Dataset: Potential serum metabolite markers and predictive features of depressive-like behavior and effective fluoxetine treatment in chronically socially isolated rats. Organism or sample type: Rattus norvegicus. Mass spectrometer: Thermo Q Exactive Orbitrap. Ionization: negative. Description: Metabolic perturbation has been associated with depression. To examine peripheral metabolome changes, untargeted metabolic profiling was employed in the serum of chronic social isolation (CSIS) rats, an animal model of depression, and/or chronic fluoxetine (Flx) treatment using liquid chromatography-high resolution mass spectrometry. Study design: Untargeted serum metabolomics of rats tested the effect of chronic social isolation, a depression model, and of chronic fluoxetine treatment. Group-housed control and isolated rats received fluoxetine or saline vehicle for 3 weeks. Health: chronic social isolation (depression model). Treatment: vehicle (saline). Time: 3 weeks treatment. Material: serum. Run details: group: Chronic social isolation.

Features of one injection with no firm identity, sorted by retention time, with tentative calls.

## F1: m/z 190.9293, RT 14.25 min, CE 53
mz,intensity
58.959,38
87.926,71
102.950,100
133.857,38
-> Reads as inorganic or metal-containing ion. (p = 0.65)

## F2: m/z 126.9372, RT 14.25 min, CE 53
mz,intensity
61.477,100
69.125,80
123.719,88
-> Reads as inorganic or metal-containing ion. A better scan would help confirm this. (p = 0.75)

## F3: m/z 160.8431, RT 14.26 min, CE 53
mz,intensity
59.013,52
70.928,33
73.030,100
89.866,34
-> Reads as inorganic or metal-containing ion. A better scan would help confirm this. (p = 0.78) The spectrum may be mixed.

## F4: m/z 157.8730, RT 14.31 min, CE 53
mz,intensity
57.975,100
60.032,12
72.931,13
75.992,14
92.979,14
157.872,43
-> Reads as inorganic or metal-containing ion. (p = 0.65)

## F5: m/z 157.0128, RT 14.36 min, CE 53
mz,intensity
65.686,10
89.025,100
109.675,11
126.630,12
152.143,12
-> Best ion formula, uncertain: C5H2N4NaO-. Another ion of the same compound would help confirm this. Some main peaks are unassigned, so the spectrum may be mixed.

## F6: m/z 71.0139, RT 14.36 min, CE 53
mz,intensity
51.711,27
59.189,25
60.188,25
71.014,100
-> Best ion formula, uncertain: C3H3O2-. Another ion of the same compound would help confirm this.

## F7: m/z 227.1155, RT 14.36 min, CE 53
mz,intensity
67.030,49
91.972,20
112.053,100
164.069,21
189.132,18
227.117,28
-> Ranked ion formulas (unconfirmed): C7H20N2O4P- 0.13.

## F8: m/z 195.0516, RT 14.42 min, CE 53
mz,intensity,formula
52.946,25,
59.013,41,C2H3O2-
75.009,99,C2H3O3-
166.081,33,
193.083,34,
195.052,100,C7H7N4O3- precursor
-> Best ion formula, uncertain: C7H7N4O3-. A better scan would help confirm this. (p = 0.77)

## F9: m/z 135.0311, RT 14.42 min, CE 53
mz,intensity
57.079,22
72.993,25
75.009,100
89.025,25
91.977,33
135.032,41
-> Best ion formula, uncertain: C5H3N4O-. Another ion of the same compound would help confirm this. The spectrum may be mixed.

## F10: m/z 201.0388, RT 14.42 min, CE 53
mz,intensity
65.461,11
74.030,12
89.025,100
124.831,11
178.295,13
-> Best ion formula, uncertain: C7H6N4NaO2-. Another ion of the same compound would help confirm this. (p = 0.89)

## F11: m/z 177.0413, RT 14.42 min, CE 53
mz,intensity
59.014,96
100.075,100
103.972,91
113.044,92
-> Best ion formula, uncertain: C7H5N4O2-. Another ion of the same compound would help confirm this. Some main peaks are unassigned, so the spectrum may be mixed.

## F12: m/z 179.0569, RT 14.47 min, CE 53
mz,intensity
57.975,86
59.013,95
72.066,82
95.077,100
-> Best ion formula, uncertain: C7H7N4O2-. A better scan would help confirm this. Some main peaks are unassigned, so the spectrum may be mixed.

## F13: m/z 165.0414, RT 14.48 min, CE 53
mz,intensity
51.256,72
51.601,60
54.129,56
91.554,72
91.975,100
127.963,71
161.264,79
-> Best ion formula, uncertain: C6H5N4O2-. Another ion of the same compound would help confirm this. Some main peaks are unassigned, so the spectrum may be mixed.

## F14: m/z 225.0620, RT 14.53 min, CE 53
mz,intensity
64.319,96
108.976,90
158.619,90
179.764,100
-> Best ion formula, uncertain: C8H9N4O4-. Another ion of the same compound would help confirm this. Some main peaks are unassigned, so the spectrum may be mixed.

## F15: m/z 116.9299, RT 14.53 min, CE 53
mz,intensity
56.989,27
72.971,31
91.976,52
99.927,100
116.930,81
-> Reads as inorganic or metal-containing ion. (p = 0.65) The spectrum may be mixed.

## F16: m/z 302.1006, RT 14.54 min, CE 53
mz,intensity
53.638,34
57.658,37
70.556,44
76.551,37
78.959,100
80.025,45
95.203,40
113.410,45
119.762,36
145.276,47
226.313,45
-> Composition C9H21NO8P-; not identified further. A better scan would help confirm this. Some main peaks are unassigned, so the spectrum may be mixed.
